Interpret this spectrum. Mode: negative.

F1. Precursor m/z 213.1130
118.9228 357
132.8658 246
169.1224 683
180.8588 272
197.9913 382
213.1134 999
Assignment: Best ion formula, uncertain: C11H17O4-. This scan alone may not settle the call. The spectrum may be mixed. Retention time: 210 s. Collision energy 25.

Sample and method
Organism or sample type: Homo sapiens
Instrument: Thermo Q Exactive Orbitrap
Sample: a blank or control run
Sample metadata: medium: DMEM with 10% fetal bovine serum; strain: RCC4; extract: methanol-chloroform lipid extraction; material: renal cancer cells; method: negative ion mode; genotype: control shRNA (shNC)
Dataset: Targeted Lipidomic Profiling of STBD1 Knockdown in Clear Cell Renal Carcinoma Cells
